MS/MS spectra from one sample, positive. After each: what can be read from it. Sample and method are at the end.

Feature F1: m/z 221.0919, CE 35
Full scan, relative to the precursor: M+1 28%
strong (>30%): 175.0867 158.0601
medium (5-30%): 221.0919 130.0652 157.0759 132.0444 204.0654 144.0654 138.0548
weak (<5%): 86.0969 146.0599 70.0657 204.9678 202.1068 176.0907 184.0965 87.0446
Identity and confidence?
Tentatively Oxindolylalanine, NC(CC1C(=O)Nc2ccccc21)C(=O)O (C11H12N2O3, [M+H]+). It comes off at 6.8 min.
Fragment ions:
m/z 221.0919 C11H13N2O3+ precursor
m/z 204.0654 C11H10NO3+
m/z 175.0867 C10H11N2O+
m/z 158.0601 C10H8NO+
m/z 157.0759 C10H9N2+
m/z 146.0599 C9H8NO+
m/z 144.0654 C6H10NO3+
m/z 138.0548 C7H8NO2+
m/z 132.0444 C8H6NO+
m/z 130.0652 C9H8N+
Candidates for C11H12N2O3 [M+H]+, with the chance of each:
Oxindolylalanine, NC(CC1C(=O)Nc2ccccc21)C(=O)O 0.61
O=C(O)C1CC2c3ccccc3NOC2N1 0.04
2-(3-amino-2-oxo-3,4-dihydro-1H-quinolin-4-yl)acetic acid, NC1C(=O)Nc2ccccc2C1CC(=O)O 0.04
O=C(O)C1CC2(O)c3ccccc3NC2N1 0.03
something else 0.28

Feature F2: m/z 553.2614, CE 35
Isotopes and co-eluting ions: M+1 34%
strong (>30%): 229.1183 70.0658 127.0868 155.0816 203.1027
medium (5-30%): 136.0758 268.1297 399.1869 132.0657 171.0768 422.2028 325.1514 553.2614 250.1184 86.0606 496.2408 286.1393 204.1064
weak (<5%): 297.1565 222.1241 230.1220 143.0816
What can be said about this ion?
Tentatively NCC(=O)N1CCCC1C(=O)N1CC(O)CC1C(=O)NCC(=O)N1CCCC1C(=O)N1CC(O)CC1C(=O)O or a related isomer (C24H36N6O9, [M+H]+). Class: Carboxylic acids and derivatives. It comes off at 6.7 min.
Fragment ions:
m/z 553.2614 C24H37N6O9+ precursor
m/z 496.2408 C22H34N5O8+
m/z 422.2028 C16H30N4O9+•
m/z 325.1514 C14H21N4O5+
m/z 297.1565 C13H21N4O4+
m/z 268.1297 C12H18N3O4+
m/z 250.1184 C12H16N3O3+
m/z 229.1183 C10H17N2O4+
m/z 222.1241 C11H16N3O2+
m/z 203.1027 C8H15N2O4+
m/z 171.0768 C7H11N2O3+
m/z 155.0816 C7H11N2O2+
m/z 143.0816 C6H11N2O2+
m/z 136.0758 C8H10NO+
m/z 132.0657 C5H10NO3+
m/z 127.0868 C6H11N2O+
m/z 86.0606 C4H8NO+
m/z 70.0658 C4H8N+
Candidates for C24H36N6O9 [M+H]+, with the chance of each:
NCC(=O)N1CCCC1C(=O)N1CC(O)CC1C(=O)NCC(=O)N1CCCC1C(=O)N1CC(O)CC1C(=O)O 0.37
something else 0.63

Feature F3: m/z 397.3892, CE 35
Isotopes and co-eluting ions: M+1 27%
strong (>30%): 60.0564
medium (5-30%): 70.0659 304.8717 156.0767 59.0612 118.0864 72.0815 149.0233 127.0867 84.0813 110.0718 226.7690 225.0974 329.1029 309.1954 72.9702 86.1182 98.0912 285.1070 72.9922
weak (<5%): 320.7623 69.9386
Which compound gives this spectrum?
Small ions: 156.0767 C6H10N3O2+, 127.0867 C6H11N2O+, 118.0864 C5H12NO2+, 110.0718 C5H8N3+, 84.0813 C5H10N+, 72.9922 C2HO3+, 72.0815 C4H10N+. It comes off at 6.8 min.

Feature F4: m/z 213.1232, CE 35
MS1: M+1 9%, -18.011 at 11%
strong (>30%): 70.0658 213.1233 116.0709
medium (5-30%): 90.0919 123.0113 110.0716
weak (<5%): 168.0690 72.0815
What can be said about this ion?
Tentatively Pro-Pro, O=C(O)C1CCCN1C(=O)C1CCCN1 or a related isomer (C10H16N2O3, [M+H]+). Class: Carboxylic acids and derivatives. It comes off at 6.7 min.
Fragment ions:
m/z 213.1233 C10H17N2O3+ precursor
m/z 116.0709 C5H10NO2+
m/z 90.0919 C4H12NO+
m/z 70.0658 C4H8N+
Candidates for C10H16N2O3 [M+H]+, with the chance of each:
Pro-Pro, O=C(O)C1CCCN1C(=O)C1CCCN1 0.59
something else 0.41

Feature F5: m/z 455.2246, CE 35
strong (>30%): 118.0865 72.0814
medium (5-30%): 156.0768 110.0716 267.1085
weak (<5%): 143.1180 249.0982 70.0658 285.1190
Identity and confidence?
Best ion formula, uncertain: C19H31N6O7+. This ion alone may not settle the call. The spectrum may be mixed. It comes off at 6.7 min.
Fragment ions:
m/z 267.1085 C11H15N4O4+
m/z 156.0768 C6H10N3O2+
m/z 143.1180 C7H15N2O+
m/z 118.0865 C5H12NO2+
m/z 110.0716 C5H8N3+
m/z 72.0814 C4H10N+

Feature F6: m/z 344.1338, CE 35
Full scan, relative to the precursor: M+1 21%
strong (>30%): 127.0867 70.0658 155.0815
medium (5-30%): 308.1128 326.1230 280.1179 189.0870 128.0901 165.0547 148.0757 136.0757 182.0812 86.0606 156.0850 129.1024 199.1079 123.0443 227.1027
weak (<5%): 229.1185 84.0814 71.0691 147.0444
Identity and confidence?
Best ion formula, uncertain: C15H22NO8+. Much of the strong signal is not assigned to this ion. It comes off at 6.7 min.

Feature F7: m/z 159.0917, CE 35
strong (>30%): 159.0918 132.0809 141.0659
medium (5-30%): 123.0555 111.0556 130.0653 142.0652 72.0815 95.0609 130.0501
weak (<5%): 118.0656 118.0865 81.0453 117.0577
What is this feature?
Best ion formula, uncertain: C10H11N2+. The spectrum may be mixed. It comes off at 6.7 min.

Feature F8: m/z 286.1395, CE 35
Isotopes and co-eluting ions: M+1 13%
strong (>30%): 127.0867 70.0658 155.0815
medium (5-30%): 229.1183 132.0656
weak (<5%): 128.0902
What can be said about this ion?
Tentatively Glycyl-prolyl-hydroxyproline, NCC(=O)N1CCCC1C(=O)N1CC(O)CC1C(=O)O or a related isomer (C12H19N3O5, [M+H]+). Class: Carboxylic acids and derivatives. It comes off at 6.7 min.
Fragment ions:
m/z 229.1183 C10H17N2O4+
m/z 155.0815 C7H11N2O2+
m/z 132.0656 C5H10NO3+
m/z 127.0867 C6H11N2O+
m/z 70.0658 C4H8N+
Candidates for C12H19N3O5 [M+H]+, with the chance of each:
Glycyl-prolyl-hydroxyproline, NCC(=O)N1CCCC1C(=O)N1CC(O)CC1C(=O)O 0.70
Gly-Pro-Hyp, NCC(=O)N1CCCC1C(=O)N1CCC(O)C1C(=O)O 0.03
something else 0.27

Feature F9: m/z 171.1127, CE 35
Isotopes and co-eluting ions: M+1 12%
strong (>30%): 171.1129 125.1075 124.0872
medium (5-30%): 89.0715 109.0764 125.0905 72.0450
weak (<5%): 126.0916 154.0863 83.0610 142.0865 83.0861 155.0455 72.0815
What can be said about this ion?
The ion is C8H15N2O2+. This scan alone may not settle the call. It comes off at 6.8 min.
Fragment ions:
m/z 171.1129 C8H15N2O2+ precursor
m/z 154.0863 C8H12NO2+
m/z 142.0865 C7H12NO2+
m/z 125.1075 C7H13N2+
m/z 109.0764 C6H9N2+
m/z 89.0715 C3H9N2O+
m/z 83.0610 C4H7N2+
m/z 72.0450 C3H6NO+

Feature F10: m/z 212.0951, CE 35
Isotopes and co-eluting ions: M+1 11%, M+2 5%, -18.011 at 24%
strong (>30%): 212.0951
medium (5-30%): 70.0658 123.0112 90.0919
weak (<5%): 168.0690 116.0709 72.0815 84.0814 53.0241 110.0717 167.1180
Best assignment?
Best ion formula, uncertain: C7H18NO4S+. It comes off at 6.7 min.
Fragment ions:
m/z 212.0951 C7H18NO4S+ precursor
m/z 168.0690 C5H14NO3S+
m/z 123.0112 C3H7O3S+
m/z 116.0709 C5H10NO2+
m/z 90.0919 C4H12NO+
m/z 84.0814 C5H10N+
m/z 72.0815 C4H10N+
m/z 70.0658 C4H8N+
Candidates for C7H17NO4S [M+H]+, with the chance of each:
C[N+](C)(CCO)CCCS(=O)(=O)[O-] 0.46
something else 0.54

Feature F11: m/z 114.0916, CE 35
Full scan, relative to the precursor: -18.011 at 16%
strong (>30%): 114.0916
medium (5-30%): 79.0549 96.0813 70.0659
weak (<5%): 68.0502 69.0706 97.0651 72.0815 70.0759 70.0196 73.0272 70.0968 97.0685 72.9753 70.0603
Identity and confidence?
C6H12NO+; most likely C6H11NO as [M+H]+. No structure assigned. It comes off at 6.7 min.
Fragment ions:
m/z 114.0916 C6H12NO+ precursor
m/z 97.0651 C6H9O+
m/z 96.0813 C6H10N+
m/z 79.0549 C6H7+
m/z 72.0815 C4H10N+
m/z 70.0659 C4H8N+
m/z 69.0706 C5H9+
m/z 68.0502 C4H6N+
Candidates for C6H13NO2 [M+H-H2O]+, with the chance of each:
Aminocaproic acid, NCCCCCC(=O)O 0.08
Leucine, CC(C)CC(N)C(=O)O 0.03
something else 0.89

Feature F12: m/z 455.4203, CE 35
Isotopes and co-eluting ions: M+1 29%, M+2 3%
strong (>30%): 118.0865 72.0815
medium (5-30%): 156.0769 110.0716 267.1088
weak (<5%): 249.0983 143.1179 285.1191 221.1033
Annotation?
Tentative formulas, best first: C27H55N2O3+ 0.88. The first would be C27H54N2O3 as [M+H]+. Assuming C27H55N2O3+: main product ions: 143.1179 C7H15N2O+, 118.0865 C5H12NO2+, 72.0815 C4H10N+. It comes off at 6.8 min.

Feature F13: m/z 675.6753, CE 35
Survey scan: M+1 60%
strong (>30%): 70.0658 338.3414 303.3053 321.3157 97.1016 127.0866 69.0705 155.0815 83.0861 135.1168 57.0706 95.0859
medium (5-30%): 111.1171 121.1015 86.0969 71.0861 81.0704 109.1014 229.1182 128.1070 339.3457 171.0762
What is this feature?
A weak lead: FA 22:1 amide, C22H43NO, [2M+H]+. This ion alone may not settle the call. It comes off at 6.8 min.
Fragment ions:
m/z 338.3414 C22H44NO+
m/z 321.3157 C22H41O+
m/z 303.3053 C22H39+
m/z 155.0815 C7H11N2O2+
m/z 135.1168 C10H15+
m/z 128.1070 C7H14NO+
m/z 127.0866 C6H11N2O+
m/z 121.1015 C9H13+
m/z 111.1171 C8H15+
m/z 109.1014 C8H13+
m/z 97.1016 C7H13+
m/z 95.0859 C7H11+
m/z 86.0969 C5H12N+
m/z 83.0861 C6H11+
m/z 81.0704 C6H9+
m/z 71.0861 C5H11+
m/z 70.0658 C4H8N+
m/z 69.0705 C5H9+
m/z 57.0706 C4H9+

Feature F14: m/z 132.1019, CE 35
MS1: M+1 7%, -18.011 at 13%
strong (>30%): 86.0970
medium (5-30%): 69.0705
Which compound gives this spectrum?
Tentatively Isoleucine, CCC(C)C(N)C(=O)O or a related isomer (C6H13NO2, [M+H]+). Class: Carboxylic acids and derivatives. It comes off at 6.7 min.
Fragment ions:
m/z 86.0970 C5H12N+
m/z 69.0705 C5H9+
Candidates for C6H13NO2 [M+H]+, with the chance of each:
Isoleucine, CCC(C)C(N)C(=O)O 0.42
Leucine, CC(C)CC(N)C(=O)O 0.09
Norleucine, CCCCC(N)C(=O)O 0.03
something else 0.46

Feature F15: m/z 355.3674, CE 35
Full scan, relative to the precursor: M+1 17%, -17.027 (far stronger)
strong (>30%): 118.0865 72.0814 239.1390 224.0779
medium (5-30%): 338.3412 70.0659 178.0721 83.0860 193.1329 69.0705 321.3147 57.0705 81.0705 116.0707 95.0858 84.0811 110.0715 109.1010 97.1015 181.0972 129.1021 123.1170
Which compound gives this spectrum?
C22H47N2O+; most likely C22H46N2O as [M+H]+. No structure assigned. Much of the strong signal is not assigned to this ion. It comes off at 6.8 min.

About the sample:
Source: Bacteroides fragilis
Mass spectrometer: Thermo Q-Exactive HF
Run details: time: 24 h; material: microbial cells; treatment: 13C-labelled inulin tracer; strain: ATCC 25285; method: HILIC-HRMS
Project: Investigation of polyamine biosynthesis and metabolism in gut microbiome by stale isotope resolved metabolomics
